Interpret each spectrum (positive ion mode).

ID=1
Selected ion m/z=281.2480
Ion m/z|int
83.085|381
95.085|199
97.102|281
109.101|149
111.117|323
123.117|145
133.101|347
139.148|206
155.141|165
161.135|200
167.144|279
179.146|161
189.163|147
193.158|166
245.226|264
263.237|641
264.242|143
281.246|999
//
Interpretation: Likely the lipid FA 18:2 (C18H32O2, [M+H]+). Elutes at 5.6 min.
Fragment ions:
83.085 = C6H11+
95.085 = C7H11+
97.102 = C7H13+
109.101 = C8H13+
111.117 = C8H15+
123.117 = C9H15+
133.101 = C10H13+
139.148 = C10H19+
167.144 = C11H19O+
193.158 = C13H21O+ loss of C5H12O
245.226 = C18H29+ loss of 2 H2O
263.237 = C18H31O+ loss of H2O
281.246 = C18H33O2+ (precursor)

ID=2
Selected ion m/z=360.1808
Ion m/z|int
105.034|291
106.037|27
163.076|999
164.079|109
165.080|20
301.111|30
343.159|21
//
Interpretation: Tentatively Di(propylene glycol) dibenzoate, CC(COCC(C)OC(=O)c1ccccc1)OC(=O)c1ccccc1 (C20H22O5, [M+NH4]+). Class: Benzene and substituted derivatives. Elutes at 6.2 min.
Possible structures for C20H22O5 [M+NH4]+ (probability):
Di(propylene glycol) dibenzoate, CC(COCC(C)OC(=O)c1ccccc1)OC(=O)c1ccccc1 0.63
2-(2-benzoyloxypropoxy)propyl benzoate, CC(COC(=O)c1ccccc1)OCC(C)OC(=O)c1ccccc1 0.14
2-(1-benzoyloxypropan-2-yloxy)propyl benzoate, CC(COC(=O)c1ccccc1)OC(C)COC(=O)c1ccccc1 0.06
3-(3-benzoyloxypropoxy)propyl benzoate, O=C(OCCCOCCCOC(=O)c1ccccc1)c1ccccc1 0.04
something else 0.13
Fragment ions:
105.034 = C7H5O+
163.076 = C10H11O2+

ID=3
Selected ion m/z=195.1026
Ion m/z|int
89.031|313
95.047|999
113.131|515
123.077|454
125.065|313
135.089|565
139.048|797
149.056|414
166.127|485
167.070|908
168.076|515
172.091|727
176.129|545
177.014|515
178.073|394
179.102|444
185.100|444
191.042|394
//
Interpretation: Composition C11H15O3+; not identified further. This scan alone may not settle the call. Some main peaks are unassigned, so the spectrum may be mixed. Elutes at 5.3 min.

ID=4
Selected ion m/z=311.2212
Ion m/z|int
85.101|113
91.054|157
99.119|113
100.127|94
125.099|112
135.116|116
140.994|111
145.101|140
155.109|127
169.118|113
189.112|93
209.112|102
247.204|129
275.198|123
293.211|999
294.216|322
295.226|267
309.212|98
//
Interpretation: Ion formula probably C18H31O4+. Elutes at 5.7 min.
Fragment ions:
85.101 = C6H13+
91.054 = C7H7+
135.116 = C10H15+
145.101 = C11H13+
189.112 = C9H17O4+
247.204 = C17H27O+ loss of CH2O2 + H2O
275.198 = C18H27O2+ loss of 2 H2O
293.211 = C18H29O3+ loss of H2O

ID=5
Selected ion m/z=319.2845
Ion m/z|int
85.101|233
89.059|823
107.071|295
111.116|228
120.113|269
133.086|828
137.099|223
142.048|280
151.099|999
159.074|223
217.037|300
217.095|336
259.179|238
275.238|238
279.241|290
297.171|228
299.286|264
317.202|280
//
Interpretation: Low-mass fragments fit 111.116 C8H15+, 89.059 C4H9O2+, 85.101 C6H13+. Commonly read as 89.059 (polyethylene glycol unit), though other structures fit. Elutes at 6.0 min.

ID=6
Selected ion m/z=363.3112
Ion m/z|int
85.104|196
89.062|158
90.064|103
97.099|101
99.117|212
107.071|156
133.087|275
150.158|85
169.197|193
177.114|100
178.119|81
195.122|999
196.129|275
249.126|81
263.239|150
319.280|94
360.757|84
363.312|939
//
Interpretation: [M+H]+ of C20H42O5; a weak lead is 3,6,9,12-Tetraoxatetracosan-1-ol, CCCCCCCCCCCCOCCOCCOCCOCCO or something close to it. Class: Organooxygen compounds. Elutes at 6.5 min.
Possible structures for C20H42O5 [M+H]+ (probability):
3,6,9,12-Tetraoxatetracosan-1-ol, CCCCCCCCCCCCOCCOCCOCCOCCO 0.31
2-[2-[2-[2-(3-methylundecoxy)ethoxy]ethoxy]ethoxy]ethanol, CCCCCCCCC(C)CCOCCOCCOCCOCCO 0.03
something else 0.66
Fragment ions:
99.117 = C7H15+
107.071 = C4H11O3+
169.197 = C12H25+
195.122 = C8H19O5+
263.239 = C18H31O+
363.312 = C20H43O5+ (precursor)

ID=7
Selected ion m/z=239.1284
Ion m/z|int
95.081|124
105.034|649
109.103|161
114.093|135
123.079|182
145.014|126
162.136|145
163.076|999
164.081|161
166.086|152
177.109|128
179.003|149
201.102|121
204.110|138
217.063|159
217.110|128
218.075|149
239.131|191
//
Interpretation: Likely formula C13H18O4 ([M+H]+, ion C13H19O4+). Some main peaks are unassigned, so the spectrum may be mixed. Elutes at 5.3 min.

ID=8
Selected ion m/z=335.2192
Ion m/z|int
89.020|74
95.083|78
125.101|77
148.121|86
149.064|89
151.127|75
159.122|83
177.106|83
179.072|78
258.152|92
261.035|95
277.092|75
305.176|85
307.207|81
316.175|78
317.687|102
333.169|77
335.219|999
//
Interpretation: Composition C18H32NaO4+; not identified further. Another ion of the same compound would help confirm this. Elutes at 5.4 min.

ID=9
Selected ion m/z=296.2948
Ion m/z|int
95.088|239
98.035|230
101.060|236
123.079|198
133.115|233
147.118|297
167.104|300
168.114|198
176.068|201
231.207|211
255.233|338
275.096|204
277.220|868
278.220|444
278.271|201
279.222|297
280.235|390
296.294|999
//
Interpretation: Unknown. Elutes at 5.9 min.

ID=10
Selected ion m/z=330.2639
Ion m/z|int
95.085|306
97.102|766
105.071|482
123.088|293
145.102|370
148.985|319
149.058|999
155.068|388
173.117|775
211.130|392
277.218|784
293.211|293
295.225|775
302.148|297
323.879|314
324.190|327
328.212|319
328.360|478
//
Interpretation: Ion formula probably C18H36NO4+. Some main peaks are unassigned, so the spectrum may be mixed. Elutes at 5.4 min.

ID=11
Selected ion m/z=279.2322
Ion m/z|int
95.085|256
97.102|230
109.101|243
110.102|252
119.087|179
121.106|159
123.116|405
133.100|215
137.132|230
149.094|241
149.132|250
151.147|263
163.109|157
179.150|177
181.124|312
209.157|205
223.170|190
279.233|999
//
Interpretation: Composition C18H31O2+; not identified further. Elutes at 6.0 min.

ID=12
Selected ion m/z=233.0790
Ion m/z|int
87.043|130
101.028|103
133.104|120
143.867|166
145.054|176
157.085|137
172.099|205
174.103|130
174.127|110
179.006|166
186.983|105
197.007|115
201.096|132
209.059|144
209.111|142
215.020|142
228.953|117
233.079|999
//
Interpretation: Ion formula probably C11H14NaO4+. Another ion of the same compound would help confirm this. Some main peaks are unassigned, so the spectrum may be mixed. Elutes at 5.8 min.

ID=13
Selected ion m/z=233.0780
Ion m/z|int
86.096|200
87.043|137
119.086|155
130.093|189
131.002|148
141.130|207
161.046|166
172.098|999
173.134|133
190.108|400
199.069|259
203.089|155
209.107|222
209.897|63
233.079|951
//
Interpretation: Low-mass fragments fit 119.086 C9H11+, 87.043 C4H7O2+, 86.096 C5H12N+. Commonly read as 86.096 (leucine or isoleucine immonium), though other structures fit. Elutes at 5.7 min.

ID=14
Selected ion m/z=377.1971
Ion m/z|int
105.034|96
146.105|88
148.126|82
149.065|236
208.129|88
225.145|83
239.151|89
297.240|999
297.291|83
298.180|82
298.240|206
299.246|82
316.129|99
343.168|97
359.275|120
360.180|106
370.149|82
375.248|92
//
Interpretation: Precursor loses SO3 to 297.240. Elutes at 5.9 min.

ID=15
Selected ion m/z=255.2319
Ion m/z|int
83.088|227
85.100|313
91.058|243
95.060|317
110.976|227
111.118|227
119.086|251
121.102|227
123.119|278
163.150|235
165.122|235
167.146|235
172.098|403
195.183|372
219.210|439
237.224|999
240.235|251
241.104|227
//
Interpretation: Ion formula probably C16H31O2+. Some main peaks are unassigned, so the spectrum may be mixed. Elutes at 5.8 min.

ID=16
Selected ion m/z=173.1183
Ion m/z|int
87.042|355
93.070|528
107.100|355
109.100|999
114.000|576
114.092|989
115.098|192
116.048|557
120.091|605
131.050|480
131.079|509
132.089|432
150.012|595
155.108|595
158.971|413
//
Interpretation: Ion formula probably C9H17O3+. Some main peaks are unassigned, so the spectrum may be mixed. Elutes at 5.5 min.

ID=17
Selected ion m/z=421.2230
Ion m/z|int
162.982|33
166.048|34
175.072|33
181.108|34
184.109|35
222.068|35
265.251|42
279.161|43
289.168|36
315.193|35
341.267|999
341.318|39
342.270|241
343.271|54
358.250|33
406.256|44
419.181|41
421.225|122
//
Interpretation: Likely formula C18H38O7S ([M+Na]+, ion C18H38NaO7S+). Class: Organic sulfuric acids and derivatives. This scan alone may not settle the call. Elutes at 6.0 min.
Possible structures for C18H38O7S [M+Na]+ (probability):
2-[2-(2-dodecoxyethoxy)ethoxy]ethyl hydrogen sulfate, CCCCCCCCCCCCOCCOCCOCCOS(=O)(=O)O 0.41
something else 0.59
Fragment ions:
265.251 = C16H34NaO+
279.161 = C13H27O4S+
341.267 = C18H38NaO4+ loss of SO3
421.225 = C18H38NaO7S+ (precursor)

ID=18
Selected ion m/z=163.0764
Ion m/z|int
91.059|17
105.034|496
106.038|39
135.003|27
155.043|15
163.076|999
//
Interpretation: Composition C10H11O2+; not identified further. This scan alone may not settle the call. Elutes at 6.1 min.
Possible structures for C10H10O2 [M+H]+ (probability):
Allyl benzoate, C=CCOC(=O)c1ccccc1 0.39
Benzoylacetone, CC(=O)CC(=O)c1ccccc1 0.14
something else 0.47
Fragment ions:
105.034 = C7H5O+ loss of C3H6O
163.076 = C10H11O2+ (precursor)

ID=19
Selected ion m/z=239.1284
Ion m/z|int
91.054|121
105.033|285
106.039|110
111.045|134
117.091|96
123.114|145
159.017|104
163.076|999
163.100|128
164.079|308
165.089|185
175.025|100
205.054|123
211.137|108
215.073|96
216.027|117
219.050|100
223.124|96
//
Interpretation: Likely formula C13H18O4 ([M+H]+, ion C13H19O4+). Elutes at 5.3 min.
Possible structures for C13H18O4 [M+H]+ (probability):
1-(2-hydroxypropoxy)propan-2-yl benzoate, CC(O)COCC(C)OC(=O)c1ccccc1 0.09
1-(1-hydroxypropan-2-yloxy)propan-2-yl benzoate, CC(CO)OCC(C)OC(=O)c1ccccc1 0.05
something else 0.86
Fragment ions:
91.054 = C7H7+
105.033 = C7H5O+
111.045 = C6H7O2+
117.091 = C6H13O2+
163.076 = C10H11O2+ loss of C3H8O2

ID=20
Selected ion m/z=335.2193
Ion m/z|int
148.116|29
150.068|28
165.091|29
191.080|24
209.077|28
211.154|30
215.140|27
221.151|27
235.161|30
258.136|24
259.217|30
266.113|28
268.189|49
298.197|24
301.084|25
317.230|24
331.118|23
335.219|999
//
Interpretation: Composition C18H32NaO4+; not identified further. Another ion of the same compound would help confirm this. Elutes at 5.4 min.

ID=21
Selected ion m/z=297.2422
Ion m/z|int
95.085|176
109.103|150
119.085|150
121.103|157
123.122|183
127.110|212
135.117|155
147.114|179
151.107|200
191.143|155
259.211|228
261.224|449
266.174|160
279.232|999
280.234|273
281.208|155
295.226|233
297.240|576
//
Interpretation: Ion formula probably C18H33O3+. Some main peaks are unassigned, so the spectrum may be mixed. Elutes at 5.3 min.

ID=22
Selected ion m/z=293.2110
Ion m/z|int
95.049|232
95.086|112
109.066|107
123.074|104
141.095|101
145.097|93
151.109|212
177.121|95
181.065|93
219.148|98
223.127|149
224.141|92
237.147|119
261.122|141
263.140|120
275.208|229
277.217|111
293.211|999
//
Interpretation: Ion formula probably C18H29O3+. Elutes at 5.7 min.

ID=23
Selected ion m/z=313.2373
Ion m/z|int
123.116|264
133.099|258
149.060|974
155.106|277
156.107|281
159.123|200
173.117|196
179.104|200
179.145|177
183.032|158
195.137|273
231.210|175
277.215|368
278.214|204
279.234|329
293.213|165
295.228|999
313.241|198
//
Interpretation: Likely the lipid FA 18:2;O2 (C18H32O4, [M+H]+). Elutes at 5.4 min.
Fragment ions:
123.116 = C9H15+
149.060 = C9H9O2+
155.106 = C9H15O2+
173.117 = C9H17O3+
179.145 = C12H19O+
195.137 = C12H19O2+
231.210 = C17H27+ loss of CH6O4
277.215 = C18H29O2+ loss of 2 H2O
295.228 = C18H31O3+ loss of H2O
313.241 = C18H33O4+ (precursor)

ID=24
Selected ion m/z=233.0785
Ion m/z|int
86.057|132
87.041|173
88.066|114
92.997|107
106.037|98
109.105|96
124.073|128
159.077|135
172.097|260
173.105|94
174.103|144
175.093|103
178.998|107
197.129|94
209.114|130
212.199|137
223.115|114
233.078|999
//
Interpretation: Ion formula probably C11H14NaO4+. Another ion of the same compound would help confirm this. Elutes at 5.7 min.

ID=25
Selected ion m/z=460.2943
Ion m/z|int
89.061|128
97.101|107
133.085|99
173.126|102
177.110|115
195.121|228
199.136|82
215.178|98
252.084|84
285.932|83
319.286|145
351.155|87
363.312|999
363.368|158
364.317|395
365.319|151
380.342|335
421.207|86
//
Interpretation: Ion formula probably C20H46NO8S+. Another ion of the same compound would help confirm this. Elutes at 6.0 min.
Fragment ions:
89.061 = C4H9O2+
97.101 = C7H13+
133.085 = C6H13O3+
215.178 = C16H23+
319.286 = C18H39O4+
363.312 = C20H43O5+ loss of H3NO3S

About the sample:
Organism: Homo sapiens
MS platform: maXis (Bruker Daltonics maXis series)
Preparation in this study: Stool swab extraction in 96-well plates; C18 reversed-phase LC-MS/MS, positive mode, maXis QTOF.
This injection: material: human stool
Study: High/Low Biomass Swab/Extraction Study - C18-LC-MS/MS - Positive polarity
